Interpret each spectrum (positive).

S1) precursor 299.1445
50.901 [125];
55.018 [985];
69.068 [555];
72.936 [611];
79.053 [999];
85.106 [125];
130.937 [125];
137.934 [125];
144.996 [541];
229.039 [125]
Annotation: Small ions: 69.068 C5H9+, 55.018 C3H3O+. Eluted at 29.8 min. Collision energy 20.

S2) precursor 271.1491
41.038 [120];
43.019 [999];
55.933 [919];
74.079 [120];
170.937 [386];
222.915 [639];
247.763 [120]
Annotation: Small ions: 43.019 C2H3O+, 41.038 C3H5+. Eluted at 29.8 min. Collision energy 20.

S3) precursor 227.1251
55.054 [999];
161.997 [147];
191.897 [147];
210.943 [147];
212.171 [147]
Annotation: Best ion formula, uncertain: C12H19O4+. Confidence 0.60. Eluted at 29.8 min. Collision energy 20.
Assigned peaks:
55.054 C4H7+
Structure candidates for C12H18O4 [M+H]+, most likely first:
1,3-Butyleneglycol dimethacrylate, C=C(C)C(=O)OCCC(C)OC(=O)C(=C)C: 32%
not listed: 68%

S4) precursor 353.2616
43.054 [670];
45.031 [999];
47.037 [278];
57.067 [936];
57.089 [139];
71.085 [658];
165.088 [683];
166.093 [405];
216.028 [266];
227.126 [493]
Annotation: Small ions: 71.085 C5H11+, 45.031 C2H5O+, 43.054 C3H7+. Eluted at 29.8 min. Collision energy 20.

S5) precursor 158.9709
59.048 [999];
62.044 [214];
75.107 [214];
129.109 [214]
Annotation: Reads as inorganic or metal-containing ion. A better scan would help confirm this. Confidence 0.78. Eluted at 29.8 min. Collision energy 20.

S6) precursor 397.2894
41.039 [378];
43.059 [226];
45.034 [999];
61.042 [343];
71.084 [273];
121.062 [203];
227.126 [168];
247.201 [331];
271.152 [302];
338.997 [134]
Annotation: Small ions: 71.084 C5H11+, 45.034 C2H5O+, 41.039 C3H5+. Eluted at 29.9 min. Collision energy 20.

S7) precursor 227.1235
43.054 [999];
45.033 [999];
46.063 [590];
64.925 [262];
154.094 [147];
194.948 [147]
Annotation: Best ion formula, uncertain: C12H19O4+. A better scan would help confirm this. Confidence 0.84. Eluted at 29.8 min. Collision energy 20.
Assigned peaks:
43.054 C3H7+
45.033 C2H5O+
Structure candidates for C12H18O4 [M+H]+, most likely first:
(5-acetyloxy-2,2-dimethylpent-3-ynyl) propanoate, CCC(=O)OCC(C)(C)C#CCOC(C)=O: 4%
2-(cyclohexa-1,5-dien-1-ylmethoxy)oxane-3,5-diol, OC1COC(OCC2=CCCC=C2)C(O)C1: 3%
(5-acetyloxy-2-bicyclo[2.2.1]heptanyl) propanoate, CCC(=O)OC1CC2CC1CC2OC(C)=O: 3%
not listed: 90%

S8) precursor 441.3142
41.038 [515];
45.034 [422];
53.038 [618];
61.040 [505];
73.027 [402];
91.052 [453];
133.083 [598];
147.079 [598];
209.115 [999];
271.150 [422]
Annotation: Small ions: 73.027 C3H5O2+, 45.034 C2H5O+, 41.038 C3H5+. Eluted at 29.8 min. Collision energy 20.

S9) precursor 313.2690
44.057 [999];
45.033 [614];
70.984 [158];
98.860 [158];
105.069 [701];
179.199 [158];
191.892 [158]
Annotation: Ion formula C19H37O3+; adduct and structure open. A better scan would help confirm this. Some main peaks are unassigned, so the spectrum may be mixed. Eluted at 29.8 min. Collision energy 20.

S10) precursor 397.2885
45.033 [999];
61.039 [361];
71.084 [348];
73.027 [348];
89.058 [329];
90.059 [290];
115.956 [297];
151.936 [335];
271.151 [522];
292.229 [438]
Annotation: Small ions: 89.058 C4H9O2+, 73.027 C3H5O2+, 71.084 C5H11+, 45.033 C2H5O+. Possible markers: 89.058 (polyethylene glycol unit). Eluted at 29.9 min. Collision energy 20.

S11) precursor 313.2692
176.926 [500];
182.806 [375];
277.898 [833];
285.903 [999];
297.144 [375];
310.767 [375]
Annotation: Ion formula C19H37O3+; adduct and structure open. A better scan would help confirm this. Some main peaks are unassigned, so the spectrum may be mixed. Eluted at 29.8 min. Collision energy 20.

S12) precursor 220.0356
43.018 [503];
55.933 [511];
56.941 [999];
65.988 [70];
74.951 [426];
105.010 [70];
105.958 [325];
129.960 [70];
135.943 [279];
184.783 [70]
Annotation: Reads as inorganic or metal-containing ion. Confidence 0.80. Eluted at 29.8 min. Collision energy 20.

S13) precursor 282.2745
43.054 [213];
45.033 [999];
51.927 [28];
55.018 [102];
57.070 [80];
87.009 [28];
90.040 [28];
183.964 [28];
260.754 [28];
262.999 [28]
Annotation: Best ion formula, uncertain: C18H36NO+. A better scan would help confirm this. Confidence 0.70. Eluted at 29.8 min. Collision energy 20.
Assigned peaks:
43.054 C3H7+
45.033 C2H5O+
55.018 C3H3O+
57.070 C4H9+

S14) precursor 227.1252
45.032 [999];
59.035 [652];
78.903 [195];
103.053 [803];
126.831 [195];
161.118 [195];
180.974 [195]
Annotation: Tentative formulas, best first: C13H15N4+ (70% of fragment height). Small ions: 45.032 C2H5O+. Eluted at 29.8 min. Collision energy 20.

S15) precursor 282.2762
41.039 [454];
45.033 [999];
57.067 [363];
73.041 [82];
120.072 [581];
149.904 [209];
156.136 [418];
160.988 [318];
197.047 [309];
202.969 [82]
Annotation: Best ion formula, uncertain: C18H36NO+. A better scan would help confirm this. Confidence 0.70. Eluted at 29.9 min. Collision energy 20.
Assigned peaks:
41.039 C3H5+
45.033 C2H5O+
156.136 C9H18NO+

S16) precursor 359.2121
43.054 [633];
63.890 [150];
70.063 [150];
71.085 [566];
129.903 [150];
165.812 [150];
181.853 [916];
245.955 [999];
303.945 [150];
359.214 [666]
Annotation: Small ions: 71.085 C5H11+, 43.054 C3H7+. Eluted at 29.8 min. Collision energy 20.

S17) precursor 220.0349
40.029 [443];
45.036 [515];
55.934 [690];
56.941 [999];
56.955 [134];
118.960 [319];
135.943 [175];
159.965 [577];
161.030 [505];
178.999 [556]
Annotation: Reads as inorganic or metal-containing ion. Confidence 0.65. Eluted at 29.9 min. Collision energy 20.

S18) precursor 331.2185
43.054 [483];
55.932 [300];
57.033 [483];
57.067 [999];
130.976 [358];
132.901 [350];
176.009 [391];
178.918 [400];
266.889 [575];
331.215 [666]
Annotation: Small ions: 57.033 C3H5O+, 43.054 C3H7+. Eluted at 29.8 min. Collision energy 20.

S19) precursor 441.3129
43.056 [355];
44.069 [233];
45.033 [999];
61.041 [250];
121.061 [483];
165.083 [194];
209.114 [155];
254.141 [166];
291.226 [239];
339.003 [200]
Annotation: Small ions: 45.033 C2H5O+, 43.056 C3H7+. Eluted at 29.8 min. Collision energy 20.

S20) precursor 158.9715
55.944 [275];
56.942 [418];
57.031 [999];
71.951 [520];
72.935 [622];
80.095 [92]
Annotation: Reads as inorganic or metal-containing ion. Confidence 0.65. Eluted at 29.8 min. Collision energy 20.

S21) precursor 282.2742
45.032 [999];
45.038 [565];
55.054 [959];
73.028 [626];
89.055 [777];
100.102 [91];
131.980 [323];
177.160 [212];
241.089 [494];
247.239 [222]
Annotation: Best ion formula, uncertain: C18H36NO+. A better scan would help confirm this. Some main peaks are unassigned, so the spectrum may be mixed. Eluted at 29.8 min. Collision energy 20.

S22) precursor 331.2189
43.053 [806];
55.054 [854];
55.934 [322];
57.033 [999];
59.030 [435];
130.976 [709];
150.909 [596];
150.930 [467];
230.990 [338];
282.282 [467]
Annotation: Small ions: 57.033 C3H5O+, 55.054 C4H7+, 43.053 C3H7+. Eluted at 29.8 min. Collision energy 20.

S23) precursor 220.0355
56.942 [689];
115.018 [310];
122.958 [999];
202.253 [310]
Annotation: Reads as inorganic or metal-containing ion. Confidence 0.65. Eluted at 29.8 min. Collision energy 20.

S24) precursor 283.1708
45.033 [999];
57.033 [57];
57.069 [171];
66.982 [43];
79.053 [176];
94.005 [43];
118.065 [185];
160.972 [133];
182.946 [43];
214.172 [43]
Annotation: Best ion formula, uncertain: C12H27O7+. A better scan would help confirm this. Confidence 0.70. Eluted at 29.8 min. Collision energy 20.
Assigned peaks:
45.033 C2H5O+
57.033 C3H5O+
57.069 C4H9+
79.053 C6H7+
Structure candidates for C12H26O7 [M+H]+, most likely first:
Hexaethylene glycol, OCCOCCOCCOCCOCCOCCO: 28%
not listed: 72%

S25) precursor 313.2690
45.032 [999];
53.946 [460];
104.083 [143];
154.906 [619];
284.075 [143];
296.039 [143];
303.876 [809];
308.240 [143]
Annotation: Best ion formula, uncertain: C19H37O3+. A better scan would help confirm this. Some main peaks are unassigned, so the spectrum may be mixed. Eluted at 29.8 min. Collision energy 20.

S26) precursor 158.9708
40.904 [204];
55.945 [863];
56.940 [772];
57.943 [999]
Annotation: Reads as inorganic or metal-containing ion. Confidence 0.65. Eluted at 29.9 min. Collision energy 20.

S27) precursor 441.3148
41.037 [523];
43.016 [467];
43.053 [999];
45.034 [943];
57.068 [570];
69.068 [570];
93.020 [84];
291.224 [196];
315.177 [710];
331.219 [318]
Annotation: Small ions: 69.068 C5H9+, 45.034 C2H5O+, 43.053 C3H7+, 41.037 C3H5+. Eluted at 29.8 min. Collision energy 20.

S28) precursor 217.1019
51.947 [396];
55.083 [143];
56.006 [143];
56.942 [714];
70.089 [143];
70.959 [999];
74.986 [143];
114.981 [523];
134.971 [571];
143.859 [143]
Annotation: Reads as inorganic or metal-containing ion. A better scan would help confirm this. Confidence 0.78. Eluted at 29.8 min. Collision energy 20.

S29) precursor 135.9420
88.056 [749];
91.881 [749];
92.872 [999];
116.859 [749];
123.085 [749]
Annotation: Reads as inorganic or metal-containing ion. Confidence 0.65. Eluted at 29.8 min. Collision energy 20.

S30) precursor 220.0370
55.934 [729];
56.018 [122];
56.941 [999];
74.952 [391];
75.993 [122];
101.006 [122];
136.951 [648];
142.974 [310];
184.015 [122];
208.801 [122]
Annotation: Reads as inorganic or metal-containing ion. Confidence 0.80. Eluted at 29.8 min. Collision energy 20.

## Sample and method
Species: Homo sapiens
Mass spectrometer: Bruker TIMS tof MS
Study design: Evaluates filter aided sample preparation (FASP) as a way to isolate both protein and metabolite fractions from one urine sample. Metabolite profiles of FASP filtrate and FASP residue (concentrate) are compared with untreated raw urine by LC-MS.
Extract: FASP filtrate
Material: urine
Sample metadata: factor: Metabolite peak Area; chromatography: Reversed phase; Bruker Intensity Solo 1.8 C18-2 (2.1 × 100 mm 1.8 μm 90 Å); sample source: Urine
Project: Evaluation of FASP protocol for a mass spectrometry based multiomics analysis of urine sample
